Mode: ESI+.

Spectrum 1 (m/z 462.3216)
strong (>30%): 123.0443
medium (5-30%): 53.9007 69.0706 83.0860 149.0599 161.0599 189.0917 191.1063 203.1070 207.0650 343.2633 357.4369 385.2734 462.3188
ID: Best ion formula, uncertain: C27H44NO5+. Estimated probability 0.87. Energy setting: 27.5.
Annotated peaks: 69.0706 C5H9+; 83.0860 C6H11+; 123.0443 C7H7O2+; 149.0599 C9H9O2+; 161.0599 C10H9O2+; 189.0917 C12H13O2+; 191.1063 C12H15O2+; 203.1070 C13H15O2+; 207.0650 C11H11O4+; 343.2633 C23H35O2+; 385.2734 C25H37O3+ loss of C2H7NO2; 462.3188 precursor

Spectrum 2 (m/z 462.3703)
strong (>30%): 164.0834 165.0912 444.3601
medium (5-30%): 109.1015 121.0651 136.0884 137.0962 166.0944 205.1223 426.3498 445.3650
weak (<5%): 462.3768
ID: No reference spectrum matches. Candidate ion formulas, none certain: C25H53NO4P+ 0.84; C27H48N3O3+ 0.09. Top candidate: [M+H]+ of C25H52NO4P. Under C25H53NO4P+: peaks explained: 444.3601 C25H51NO3P+, 137.0962 C9H13O+, 121.0651 C8H9O+, 109.1015 C8H13+. Precursor loses H2O to 444.3601, 2 H2O to 426.3498. Energy setting: 27.5.

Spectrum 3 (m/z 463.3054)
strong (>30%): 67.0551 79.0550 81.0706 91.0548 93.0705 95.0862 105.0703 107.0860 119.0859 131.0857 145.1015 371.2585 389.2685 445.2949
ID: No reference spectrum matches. No confident formula. Precursor loses H2O to 445.2949. Small ions: 145.1015 C11H13+, 131.0857 C10H11+, 119.0859 C9H11+, 107.0860 C8H11+, 105.0703 C8H9+, 91.0548 C7H7+. Commonly read as 91.0548 (benzyl or tropylium), though other structures fit. Energy setting: 27.5.

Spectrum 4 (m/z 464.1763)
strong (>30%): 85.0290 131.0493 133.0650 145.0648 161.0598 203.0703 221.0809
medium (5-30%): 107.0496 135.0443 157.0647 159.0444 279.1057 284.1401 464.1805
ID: Best ion formula, uncertain: C19H30NO12+. Estimated probability 0.84. Energy setting: 27.5.
Annotated peaks: 85.0290 C4H5O2+; 107.0496 C7H7O+; 131.0493 C9H7O+; 133.0650 C9H9O+; 135.0443 C8H7O2+; 145.0648 C10H9O+; 157.0647 C11H9O+; 159.0444 C10H7O2+; 161.0598 C10H9O2+; 203.0703 C12H11O3+; 221.0809 C12H13O4+; 284.1401 C18H20O3+•; 464.1805 precursor

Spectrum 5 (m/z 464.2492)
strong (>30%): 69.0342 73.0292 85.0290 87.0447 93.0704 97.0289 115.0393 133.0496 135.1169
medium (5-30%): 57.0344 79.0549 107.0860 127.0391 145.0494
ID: [M+NH4]+ of C21H34O10; a weak lead is CC1(C)C2C=C(COC3OC(COC4OCC(O)(CO)C4O)C(O)C(O)C3O)CC1C2 or something close to it. Likely class: Prenol lipids. Estimated probability 0.51. Energy setting: 27.5.
Annotated peaks: 57.0344 C3H5O+; 69.0342 C4H5O+; 73.0292 C3H5O2+; 79.0549 C6H7+; 85.0290 C4H5O2+; 87.0447 C4H7O2+; 93.0704 C7H9+; 97.0289 C5H5O2+; 107.0860 C8H11+; 115.0393 C5H7O3+; 127.0391 C6H7O3+; 133.0496 C5H9O4+; 135.1169 C10H15+; 145.0494 C6H9O4+
Candidates for C21H34O10 [M+NH4]+, with the chance of each: CC1(C)C2CC=C(COC3OC(COC4OCC(O)(CO)C4O)C(O)C(O)C3O)C1C2, p=0.07; CC1(C)C2CC=C(COC3OC(COC4OC(CO)C(O)C4O)C(O)C(O)C3O)C1C2, p=0.06; CC1(C)C2C=C(COC3OC(COC4OCC(O)(CO)C4O)C(O)C(O)C3O)CC1C2, p=0.06; CC1(C)C2CC=C(COC3OC(COC4OCC(O)C(O)C4O)C(O)C(O)C3O)C1C2, p=0.05; none of these, p=0.76

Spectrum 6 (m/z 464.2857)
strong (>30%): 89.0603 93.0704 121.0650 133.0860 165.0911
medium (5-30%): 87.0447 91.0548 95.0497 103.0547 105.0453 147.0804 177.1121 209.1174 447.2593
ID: [M+NH4]+ of C22H38O9; best candidate, uncertain: OCCOCCOCCOCCOCCOCCOCCOCCOc1ccccc1. Likely class: Phenol ethers. Estimated probability 0.67. Energy setting: 27.5.
Annotated peaks: 87.0447 C4H7O2+; 89.0603 C4H9O2+; 91.0548 C7H7+; 93.0704 C7H9+; 95.0497 C6H7O+; 103.0547 C8H7+; 121.0650 C8H9O+; 133.0860 C6H13O3+; 147.0804 C10H11O+; 165.0911 C10H13O2+; 177.1121 C8H17O4+; 209.1174 C12H17O3+; 447.2593 C22H39O9+ loss of NH3
Candidates for C22H38O9 [M+NH4]+, with the chance of each: OCCOCCOCCOCCOCCOCCOCCOCCOc1ccccc1, p=0.67; none of these, p=0.33

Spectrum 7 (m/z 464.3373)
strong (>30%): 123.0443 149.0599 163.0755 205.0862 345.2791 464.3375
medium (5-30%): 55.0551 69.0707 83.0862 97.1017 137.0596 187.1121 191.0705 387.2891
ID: Best ion formula, uncertain: C27H46NO5+. Estimated probability 0.82. Energy setting: 27.5.
Annotated peaks: 55.0551 C4H7+; 69.0707 C5H9+; 83.0862 C6H11+; 97.1017 C7H13+; 123.0443 C7H7O2+; 137.0596 C8H9O2+; 149.0599 C9H9O2+; 163.0755 C10H11O2+; 187.1121 C13H15O+; 191.0705 C11H11O3+; 205.0862 C12H13O3+; 345.2791 C23H37O2+; 387.2891 C25H39O3+ loss of C2H7NO2; 464.3375 precursor

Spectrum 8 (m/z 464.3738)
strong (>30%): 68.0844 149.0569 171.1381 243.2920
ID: Composition C28H50NO4+; not identified further. Much of the strong signal is not assigned to this ion. Energy setting: 27.5.

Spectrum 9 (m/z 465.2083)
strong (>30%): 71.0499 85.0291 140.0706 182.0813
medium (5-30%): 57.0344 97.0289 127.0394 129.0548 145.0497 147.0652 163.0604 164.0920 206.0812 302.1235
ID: Best ion formula, uncertain: C19H33N2O11+. Estimated probability 0.64. Energy setting: 27.5.
Annotated peaks: 57.0344 C3H5O+; 71.0499 C4H7O+; 85.0291 C4H5O2+; 97.0289 C5H5O2+; 127.0394 C6H7O3+; 129.0548 C6H9O3+; 140.0706 C7H10NO2+; 145.0497 C6H9O4+; 147.0652 C6H11O4+; 163.0604 C6H11O5+; 164.0920 C6H14NO4+; 182.0813 C9H12NO3+; 206.0812 C11H12NO3+; 302.1235 C13H20NO7+

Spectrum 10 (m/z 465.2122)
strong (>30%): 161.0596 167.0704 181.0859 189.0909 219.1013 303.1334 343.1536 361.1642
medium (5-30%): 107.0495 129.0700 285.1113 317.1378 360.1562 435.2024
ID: C24H33O9+; most likely C24H32O9 as [M+H]+. No structure assigned. Estimated probability 0.75. Energy setting: 27.5.
Annotated peaks: 107.0495 C7H7O+; 129.0700 C10H9+; 161.0596 C10H9O2+; 167.0704 C9H11O3+; 181.0859 C10H13O3+; 189.0909 C12H13O2+; 219.1013 C13H15O3+; 317.1378 C18H21O5+; 343.1536 C20H23O5+; 360.1562 C20H24O6+•; 361.1642 C20H25O6+; 435.2024 C23H31O8+ loss of CH2O

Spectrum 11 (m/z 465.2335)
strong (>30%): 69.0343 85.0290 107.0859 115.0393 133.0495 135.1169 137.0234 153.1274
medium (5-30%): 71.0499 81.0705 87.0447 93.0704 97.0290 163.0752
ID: C21H37O11+; most likely C21H36O11 as [M+H]+. No structure assigned. Estimated probability 0.84. Energy setting: 27.5.
Annotated peaks: 69.0343 C4H5O+; 71.0499 C4H7O+; 81.0705 C6H9+; 85.0290 C4H5O2+; 87.0447 C4H7O2+; 93.0704 C7H9+; 97.0290 C5H5O2+; 107.0859 C8H11+; 115.0393 C5H7O3+; 133.0495 C5H9O4+; 135.1169 C10H15+; 137.0234 C7H5O3+; 153.1274 C10H17O+; 163.0752 C10H11O2+

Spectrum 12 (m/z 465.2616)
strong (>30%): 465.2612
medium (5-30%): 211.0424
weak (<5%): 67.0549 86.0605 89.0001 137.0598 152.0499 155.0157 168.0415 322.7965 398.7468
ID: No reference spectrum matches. No confident formula. Small ions: 152.0499 C11H6N+, 137.0598 C8H9O2+, 86.0605 C4H8NO+. Energy setting: 27.5.

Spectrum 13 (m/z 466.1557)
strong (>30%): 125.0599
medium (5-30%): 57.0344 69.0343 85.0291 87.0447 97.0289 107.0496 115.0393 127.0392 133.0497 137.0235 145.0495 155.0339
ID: C18H28NO13+; most likely C18H24O13 as [M+NH4]+. No structure assigned. Estimated probability 0.83. Energy setting: 27.5.
Annotated peaks: 57.0344 C3H5O+; 69.0343 C4H5O+; 85.0291 C4H5O2+; 87.0447 C4H7O2+; 97.0289 C5H5O2+; 107.0496 C7H7O+; 115.0393 C5H7O3+; 125.0599 C7H9O2+; 127.0392 C6H7O3+; 133.0497 C5H9O4+; 137.0235 C7H5O3+; 145.0495 C6H9O4+; 155.0339 C7H7O4+

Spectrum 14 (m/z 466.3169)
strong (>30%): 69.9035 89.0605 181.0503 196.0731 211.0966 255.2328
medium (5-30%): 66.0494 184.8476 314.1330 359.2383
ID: Best ion formula, uncertain: C26H44NO6+. Estimated probability 0.52. Energy setting: 27.5.
Annotated peaks: 181.0503 C9H9O4+; 196.0731 C10H12O4+•; 211.0966 C11H15O4+; 255.2328 C16H31O2+

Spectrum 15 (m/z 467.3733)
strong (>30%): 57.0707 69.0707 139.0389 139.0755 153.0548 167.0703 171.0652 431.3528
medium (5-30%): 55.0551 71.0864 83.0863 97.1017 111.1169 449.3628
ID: C28H51O5+; most likely C28H50O5 as [M+H]+. No structure assigned. Estimated probability 0.82. Energy setting: 27.5.
Annotated peaks: 55.0551 C4H7+; 57.0707 C4H9+; 69.0707 C5H9+; 71.0864 C5H11+; 83.0863 C6H11+; 97.1017 C7H13+; 111.1169 C8H15+; 139.0389 C7H7O3+; 139.0755 C8H11O2+; 153.0548 C8H9O3+; 167.0703 C9H11O3+; 171.0652 C8H11O4+; 431.3528 C28H47O3+ loss of 2 H2O; 449.3628 C28H49O4+ loss of H2O

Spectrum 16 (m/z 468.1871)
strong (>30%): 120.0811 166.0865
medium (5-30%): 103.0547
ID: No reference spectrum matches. Candidate ion formulas, none certain: C22H30NO10+ 0.84. Top candidate: [M+NH4]+ of C22H26O10. Under C22H30NO10+: fragments: 166.0865 C9H12NO2+, 103.0547 C8H7+. Energy setting: 27.5.

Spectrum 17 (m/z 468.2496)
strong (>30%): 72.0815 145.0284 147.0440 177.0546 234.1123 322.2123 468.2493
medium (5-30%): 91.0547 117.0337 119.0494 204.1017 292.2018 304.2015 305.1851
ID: [M+H]+ of C26H33N3O5; a weak lead is COc1cc(C=CC(=O)NCCCNCCCCNC(=O)C=Cc2ccc(O)cc2)ccc1O or something close to it. Likely class: Cinnamic acids and derivatives. Estimated probability 0.52. Energy setting: 27.5.
Annotated peaks: 72.0815 C4H10N+; 91.0547 C7H7+; 117.0337 C8H5O+; 119.0494 C8H7O+; 145.0284 C9H5O2+; 147.0440 C9H7O2+; 177.0546 C10H9O3+; 204.1017 C12H14NO2+; 234.1123 C13H16NO3+; 292.2018 C16H26N3O2+; 304.2015 C17H26N3O2+; 322.2123 C17H28N3O3+; 468.2493 precursor
Candidates for C26H33N3O5 [M+H]+, with the chance of each: COc1cc(C=CC(=O)N(CCCCN)CCCNC(=O)C=Cc2ccc(O)cc2)ccc1O, p=0.18; COc1cc(C=CC(=O)NCCCN(CCCCN)C(=O)C=Cc2ccc(O)cc2)ccc1O, p=0.10; COc1cc(C=CC(=O)NCCCCNCCCNC(=O)C=Cc2ccc(O)cc2)ccc1O, p=0.04; COc1cc(C=CC(=O)NCCCNCCCCNC(=O)C=Cc2ccc(O)cc2)ccc1O, p=0.04; none of these, p=0.64

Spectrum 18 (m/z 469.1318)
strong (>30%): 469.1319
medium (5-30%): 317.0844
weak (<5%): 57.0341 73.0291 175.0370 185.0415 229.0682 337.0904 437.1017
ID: [M+Na]+ of C19H26O12; probably Gaultherin, COC(=O)c1ccccc1OC1OC(COC2OCC(O)C(O)C2O)C(O)C(O)C1O or a near isomer. Likely class: Organooxygen compounds. Estimated probability 0.87. Energy setting: 27.5.
Annotated peaks: 57.0341 C3H5O+; 73.0291 C3H5O2+; 175.0370 C8H8NaO3+; 185.0415 C6H10NaO5+; 229.0682 C8H14NaO6+; 317.0844 C11H18NaO9+; 337.0904 C14H18NaO8+; 469.1319 precursor
Candidates for C19H26O12 [M+Na]+, with the chance of each: Gaultherin, COC(=O)c1ccccc1OC1OC(COC2OCC(O)C(O)C2O)C(O)C(O)C1O, p=0.40; none of these, p=0.60

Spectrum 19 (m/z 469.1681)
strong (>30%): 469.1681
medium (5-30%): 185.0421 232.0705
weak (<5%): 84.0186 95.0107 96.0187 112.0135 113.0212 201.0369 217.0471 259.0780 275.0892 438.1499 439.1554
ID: [M+Na]+ of C20H30O11; a weak lead is COc1cc(C=CCO)cc(OC)c1OC(CO)COC1OC(CO)C(O)C(O)C1O or something close to it. Likely class: Organooxygen compounds. Estimated probability 0.64. Energy setting: 27.5.
Annotated peaks: 95.0107 C3H4NaO2+; 113.0212 C3H6NaO3+; 185.0421 C6H10NaO5+; 201.0369 C6H10NaO6+; 217.0471 C10H10NaO4+; 232.0705 C11H13NaO4+•; 259.0780 C9H16NaO7+; 275.0892 C13H16NaO5+; 438.1499 C19H27NaO10+•; 469.1681 precursor
Candidates for C20H30O11 [M+Na]+, with the chance of each: COc1cc(C=CCO)cc(OC)c1OC(CO)COC1OC(CO)C(O)C(O)C1O, p=0.64; none of these, p=0.36

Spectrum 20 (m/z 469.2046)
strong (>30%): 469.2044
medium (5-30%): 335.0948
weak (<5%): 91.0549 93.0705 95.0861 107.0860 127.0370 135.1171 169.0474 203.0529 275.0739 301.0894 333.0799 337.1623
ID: [M+Na]+ of C21H34O10; a weak lead is CC1(C)C2CC=C(COC3OC(COC4OCC(O)(CO)C4O)C(O)C(O)C3O)C1C2 or something close to it. Estimated probability 0.58. Energy setting: 27.5.
Annotated peaks: 91.0549 C7H7+; 93.0705 C7H9+; 95.0861 C7H11+; 107.0860 C8H11+; 127.0370 C4H8NaO3+; 135.1171 C10H15+; 169.0474 C6H10NaO4+; 203.0529 C6H12NaO6+; 275.0739 C9H16NaO8+; 301.0894 C11H18NaO8+; 333.0799 C11H18NaO10+; 335.0948 C11H20NaO10+; 337.1623 C16H26NaO6+; 469.2044 precursor

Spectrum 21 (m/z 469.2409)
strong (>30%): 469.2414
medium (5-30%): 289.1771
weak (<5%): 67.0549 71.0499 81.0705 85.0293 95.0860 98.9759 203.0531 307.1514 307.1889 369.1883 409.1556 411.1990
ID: Best ion formula, uncertain: C22H38NaO9+. Estimated probability 0.82. Energy setting: 27.5.
Annotated peaks: 67.0549 C5H7+; 71.0499 C4H7O+; 81.0705 C6H9+; 85.0293 C4H5O2+; 95.0860 C7H11+; 203.0531 C6H12NaO6+; 289.1771 C16H26NaO3+; 307.1514 C15H24NaO5+; 307.1889 C16H28NaO4+; 369.1883 C17H30NaO7+; 411.1990 C19H32NaO8+ loss of C3H6O; 469.2414 precursor

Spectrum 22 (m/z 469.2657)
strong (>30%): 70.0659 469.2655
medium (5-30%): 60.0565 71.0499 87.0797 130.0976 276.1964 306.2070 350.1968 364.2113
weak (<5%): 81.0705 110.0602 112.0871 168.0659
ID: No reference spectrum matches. No confident formula. Small ions: 168.0659 C8H10NO3+, 130.0976 C5H12N3O+, 112.0871 C5H10N3+, 110.0602 C6H8NO+. Energy setting: 27.5.

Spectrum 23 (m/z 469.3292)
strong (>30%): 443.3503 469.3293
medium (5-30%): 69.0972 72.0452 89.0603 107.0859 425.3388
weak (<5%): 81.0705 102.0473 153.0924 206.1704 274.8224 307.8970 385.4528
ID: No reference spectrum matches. No confident formula. Precursor loses CO2 to 425.3388. Small ions: 107.0859 C8H11+, 89.0603 C4H9O2+, 81.0705 C6H9+. Energy setting: 27.5.

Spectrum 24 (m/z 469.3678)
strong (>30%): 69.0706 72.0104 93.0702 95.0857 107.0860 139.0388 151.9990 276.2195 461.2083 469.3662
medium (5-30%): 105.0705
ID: Best ion formula, uncertain: C31H49O3+. Estimated probability 0.85. Energy setting: 27.5.
Annotated peaks: 69.0706 C5H9+; 93.0702 C7H9+; 95.0857 C7H11+; 105.0705 C8H9+; 107.0860 C8H11+; 139.0388 C7H7O3+; 469.3662 precursor

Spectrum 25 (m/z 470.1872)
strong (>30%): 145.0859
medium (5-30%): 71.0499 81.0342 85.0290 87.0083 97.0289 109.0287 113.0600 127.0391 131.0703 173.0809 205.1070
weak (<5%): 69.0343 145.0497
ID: Best ion formula, uncertain: C18H32NO13+. Estimated probability 0.81. Energy setting: 27.5.
Annotated peaks: 69.0343 C4H5O+; 71.0499 C4H7O+; 81.0342 C5H5O+; 85.0290 C4H5O2+; 87.0083 C3H3O3+; 97.0289 C5H5O2+; 109.0287 C6H5O2+; 113.0600 C6H9O2+; 127.0391 C6H7O3+; 131.0703 C6H11O3+; 145.0497 C6H9O4+; 145.0859 C7H13O3+; 173.0809 C8H13O4+; 205.1070 C9H17O5+

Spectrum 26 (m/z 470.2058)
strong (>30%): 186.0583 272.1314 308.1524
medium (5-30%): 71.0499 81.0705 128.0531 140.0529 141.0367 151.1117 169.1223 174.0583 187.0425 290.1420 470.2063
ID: Best ion formula, uncertain: C19H36NO10S+. Estimated probability 0.63. Energy setting: 27.5.
Annotated peaks: 71.0499 C4H7O+; 81.0705 C6H9+; 128.0531 C6H10NS+; 140.0529 C7H10NS+; 141.0367 C7H9OS+; 151.1117 C10H15O+; 169.1223 C10H17O2+; 174.0583 C7H12NO2S+; 186.0583 C8H12NO2S+; 187.0425 C8H11O3S+; 272.1314 C13H22NO3S+; 290.1420 C13H24NO4S+; 308.1524 C13H26NO5S+; 470.2063 precursor

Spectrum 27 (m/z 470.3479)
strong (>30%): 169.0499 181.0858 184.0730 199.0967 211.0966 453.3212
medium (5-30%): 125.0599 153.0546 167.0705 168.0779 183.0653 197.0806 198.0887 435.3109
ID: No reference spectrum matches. No confident formula. Precursor loses NH3 to 453.3212, H2O + NH3 to 435.3109. Small ions: 169.0499 C8H9O4+, 167.0705 C9H11O3+, 153.0546 C8H9O3+, 125.0599 C7H9O2+. Energy setting: 27.5.

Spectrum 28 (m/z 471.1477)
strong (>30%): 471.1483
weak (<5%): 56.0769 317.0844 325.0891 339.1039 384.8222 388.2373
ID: Best ion formula, uncertain: C19H28NaO12+. Energy setting: 27.5.

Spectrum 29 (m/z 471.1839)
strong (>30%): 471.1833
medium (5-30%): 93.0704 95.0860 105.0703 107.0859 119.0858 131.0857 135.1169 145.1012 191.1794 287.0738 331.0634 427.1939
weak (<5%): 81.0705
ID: Best ion formula, uncertain: C20H32NaO11+. This spectrum alone may not be enough to confirm it. Estimated probability 0.66. Energy setting: 27.5.
Annotated peaks: 81.0705 C6H9+; 93.0704 C7H9+; 95.0860 C7H11+; 105.0703 C8H9+; 107.0859 C8H11+; 119.0858 C9H11+; 131.0857 C10H11+; 135.1169 C10H15+; 145.1012 C11H13+; 191.1794 C14H23+; 287.0738 C10H16NaO8+; 331.0634 C11H16NaO10+; 427.1939 C19H32NaO9+ loss of CO2; 471.1833 precursor
Candidates for C20H32O11 [M+Na]+, with the chance of each: COc1cc(OC(CO)COC2OC(CO)C(O)C(O)C2O)c(OC)cc1CCCO, p=0.08; COc1cc(CCCO)cc(OC)c1OC(CO)COC1OC(CO)C(O)C(O)C1O (in silico), p=0.07; none of these, p=0.85

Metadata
Study organism: Ardisia japonica
Acquired on: Q Exactive
Title: Reference metabolome of Ardisia japonica, several tissues, redundant spectra removed
